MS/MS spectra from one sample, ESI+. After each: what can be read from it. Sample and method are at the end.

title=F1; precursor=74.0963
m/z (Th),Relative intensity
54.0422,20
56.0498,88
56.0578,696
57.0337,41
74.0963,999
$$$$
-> The ion is C4H12N+. RT = 0.6 min

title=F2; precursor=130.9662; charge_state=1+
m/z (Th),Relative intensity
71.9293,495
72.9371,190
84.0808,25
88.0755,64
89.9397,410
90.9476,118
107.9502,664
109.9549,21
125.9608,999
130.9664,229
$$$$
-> Reads as inorganic or metal-containing ion. (p = 0.80). RT = 0.7 min

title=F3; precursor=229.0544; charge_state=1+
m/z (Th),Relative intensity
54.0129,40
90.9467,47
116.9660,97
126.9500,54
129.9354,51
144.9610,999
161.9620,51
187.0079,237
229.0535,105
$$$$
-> Formula candidates: C12H15Cl2+ (51% of fragment height). Losses from the precursor: C3H6 to 187.0079. RT = 0.7 min

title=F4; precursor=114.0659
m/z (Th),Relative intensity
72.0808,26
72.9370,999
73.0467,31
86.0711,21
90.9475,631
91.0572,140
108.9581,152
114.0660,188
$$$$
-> Ion formula probably C4H8N3O+. The call may need more than this one scan. Much of the strong signal is not assigned to this ion. RT = 0.0 min

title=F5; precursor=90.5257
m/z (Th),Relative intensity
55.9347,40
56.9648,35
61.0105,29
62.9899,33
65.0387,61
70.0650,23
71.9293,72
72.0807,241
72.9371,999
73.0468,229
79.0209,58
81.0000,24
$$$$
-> Unassigned. RT = 0.7 min

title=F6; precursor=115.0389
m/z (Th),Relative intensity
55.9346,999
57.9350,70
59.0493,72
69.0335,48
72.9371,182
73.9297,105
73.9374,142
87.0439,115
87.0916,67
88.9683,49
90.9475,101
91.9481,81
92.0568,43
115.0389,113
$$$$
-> The ion is C5H7O3+. A better scan would help confirm this. Much of the strong signal is not assigned to this ion. RT = 0.2 min

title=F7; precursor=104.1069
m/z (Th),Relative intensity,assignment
58.0654,117,C3H8N+ loss of C2H6O
59.0732,6,
60.0810,152,C3H10N+ loss of C2H4O
62.9293,39,
78.9970,7,
86.0316,9,
97.0077,40,
98.9362,6,
104.1069,999,C5H14NO+ (precursor)
$$$$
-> [M]+ of C5H14NO; a weak lead is Choline, C[N+](C)(C)CCO or something close to it. (p = 0.68). RT = 0.4 min.
Possible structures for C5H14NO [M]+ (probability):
0.46 Choline, C[N+](C)(C)CCO
0.54 something else

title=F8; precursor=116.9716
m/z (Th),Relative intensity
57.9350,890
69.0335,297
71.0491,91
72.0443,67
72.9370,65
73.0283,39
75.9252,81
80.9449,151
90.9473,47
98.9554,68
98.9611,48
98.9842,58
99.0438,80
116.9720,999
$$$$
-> Reads as inorganic or metal-containing ion. (p = 0.80). RT = 0.0 min

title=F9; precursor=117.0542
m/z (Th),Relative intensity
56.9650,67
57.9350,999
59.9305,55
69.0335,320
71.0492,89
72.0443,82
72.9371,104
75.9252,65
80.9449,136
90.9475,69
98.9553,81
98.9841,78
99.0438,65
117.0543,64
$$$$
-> Likely formula C5H8O3 ([M+H]+, ion C5H9O3+). RT = 0.0 min

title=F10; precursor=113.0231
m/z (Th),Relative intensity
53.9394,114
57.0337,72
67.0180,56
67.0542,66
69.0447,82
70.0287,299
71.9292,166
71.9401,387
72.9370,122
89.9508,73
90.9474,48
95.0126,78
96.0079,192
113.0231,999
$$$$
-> Likely formula C5H4O3 ([M+H]+, ion C5H5O3+). RT = 0.5 min

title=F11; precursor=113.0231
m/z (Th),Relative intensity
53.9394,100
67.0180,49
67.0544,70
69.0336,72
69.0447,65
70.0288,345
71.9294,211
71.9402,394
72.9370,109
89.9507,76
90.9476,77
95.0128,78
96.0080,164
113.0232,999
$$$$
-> Likely formula C5H4O3 ([M+H]+, ion C5H5O3+). RT = 0.1 min

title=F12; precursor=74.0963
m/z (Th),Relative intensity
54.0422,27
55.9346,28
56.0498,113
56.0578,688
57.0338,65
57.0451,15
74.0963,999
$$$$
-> The ion is C4H12N+. RT = 0.1 min

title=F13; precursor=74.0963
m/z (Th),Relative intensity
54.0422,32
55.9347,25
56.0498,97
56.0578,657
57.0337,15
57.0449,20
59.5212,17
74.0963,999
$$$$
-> The ion is C4H12N+. RT = 0.5 min

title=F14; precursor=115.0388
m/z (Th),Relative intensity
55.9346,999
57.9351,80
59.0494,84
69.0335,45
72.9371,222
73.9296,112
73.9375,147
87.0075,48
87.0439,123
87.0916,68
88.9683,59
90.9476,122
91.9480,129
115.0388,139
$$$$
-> The ion is C5H7O3+. A better scan would help confirm this. Much of the strong signal is not assigned to this ion. RT = 0.6 min

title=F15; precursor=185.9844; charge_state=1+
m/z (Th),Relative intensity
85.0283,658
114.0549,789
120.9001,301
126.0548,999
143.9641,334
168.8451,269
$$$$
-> Likely iron adduct ion: FeC5H8NO3+. A better scan would help confirm this. (p = 0.89). RT = 0.2 min

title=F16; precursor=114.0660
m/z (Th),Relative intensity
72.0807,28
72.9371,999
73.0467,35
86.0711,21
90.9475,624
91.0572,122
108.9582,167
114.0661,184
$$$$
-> Ion formula probably C4H8N3O+. The call may need more than this one scan. Much of the strong signal is not assigned to this ion. RT = 0.8 min

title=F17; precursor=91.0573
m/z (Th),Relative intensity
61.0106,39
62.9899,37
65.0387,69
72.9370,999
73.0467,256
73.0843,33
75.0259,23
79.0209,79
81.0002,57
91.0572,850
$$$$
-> Losses from the precursor: H2O to 73.0467. RT = 0.5 min

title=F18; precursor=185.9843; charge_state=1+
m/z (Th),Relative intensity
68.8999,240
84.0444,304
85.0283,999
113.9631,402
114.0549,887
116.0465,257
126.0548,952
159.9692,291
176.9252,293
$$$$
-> No confident match or formula. RT = 0.8 min

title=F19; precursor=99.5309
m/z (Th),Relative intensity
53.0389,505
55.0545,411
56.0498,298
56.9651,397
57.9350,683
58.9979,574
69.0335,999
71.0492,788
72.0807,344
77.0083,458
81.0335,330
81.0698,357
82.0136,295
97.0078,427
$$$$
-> Not annotated. RT = 0.2 min

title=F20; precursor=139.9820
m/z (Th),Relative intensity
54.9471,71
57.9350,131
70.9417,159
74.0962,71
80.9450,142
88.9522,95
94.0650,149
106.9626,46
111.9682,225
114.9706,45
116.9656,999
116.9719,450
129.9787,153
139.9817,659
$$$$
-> Reads as inorganic or metal-containing ion. (p = 0.80). RT = 0.3 min

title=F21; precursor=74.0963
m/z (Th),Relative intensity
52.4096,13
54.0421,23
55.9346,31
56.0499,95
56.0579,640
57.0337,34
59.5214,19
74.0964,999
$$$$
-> The ion is C4H12N+. RT = 0.4 min

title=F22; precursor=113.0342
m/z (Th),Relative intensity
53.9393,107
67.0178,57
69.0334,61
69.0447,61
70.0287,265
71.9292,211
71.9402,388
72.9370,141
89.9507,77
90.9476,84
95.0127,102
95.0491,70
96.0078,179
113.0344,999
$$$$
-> Likely formula C4H4N2O2 ([M+H]+, ion C4H5N2O2+). RT = 0.7 min

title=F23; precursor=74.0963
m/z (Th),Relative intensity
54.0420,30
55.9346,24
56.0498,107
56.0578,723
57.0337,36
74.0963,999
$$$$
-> The ion is C4H12N+. RT = 0.7 min

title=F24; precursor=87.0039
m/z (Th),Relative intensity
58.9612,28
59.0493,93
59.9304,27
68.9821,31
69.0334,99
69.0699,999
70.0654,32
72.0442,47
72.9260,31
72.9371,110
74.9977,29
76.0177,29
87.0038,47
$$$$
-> No confident match or formula. RT = 0.8 min

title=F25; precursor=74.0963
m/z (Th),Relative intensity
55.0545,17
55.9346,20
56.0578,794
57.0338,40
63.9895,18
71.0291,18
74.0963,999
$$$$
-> The ion is C4H12N+. RT = 0.2 min

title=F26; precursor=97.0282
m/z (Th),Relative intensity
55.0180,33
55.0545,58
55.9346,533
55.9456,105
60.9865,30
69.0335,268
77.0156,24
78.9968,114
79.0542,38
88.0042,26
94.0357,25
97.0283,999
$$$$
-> Ion formula probably C5H5O2+. RT = 0.3 min

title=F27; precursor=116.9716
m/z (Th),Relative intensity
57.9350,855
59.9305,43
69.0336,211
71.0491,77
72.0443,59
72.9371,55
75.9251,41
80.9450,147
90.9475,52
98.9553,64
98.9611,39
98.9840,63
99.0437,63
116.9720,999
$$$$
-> Reads as inorganic or metal-containing ion. (p = 0.80). RT = 0.6 min

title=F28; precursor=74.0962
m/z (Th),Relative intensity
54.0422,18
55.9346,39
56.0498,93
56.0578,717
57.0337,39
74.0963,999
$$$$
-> The ion is C4H12N+. RT = 0.0 min

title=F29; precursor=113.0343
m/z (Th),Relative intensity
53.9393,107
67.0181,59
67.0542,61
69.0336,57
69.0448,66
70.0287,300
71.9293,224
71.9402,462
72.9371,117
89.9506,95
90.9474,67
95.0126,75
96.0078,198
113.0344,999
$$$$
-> Likely formula C4H4N2O2 ([M+H]+, ion C4H5N2O2+). RT = 0.2 min

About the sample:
Source: Homo sapiens
Method: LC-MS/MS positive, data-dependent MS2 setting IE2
Material: serum (reference material SRM 971)
Study: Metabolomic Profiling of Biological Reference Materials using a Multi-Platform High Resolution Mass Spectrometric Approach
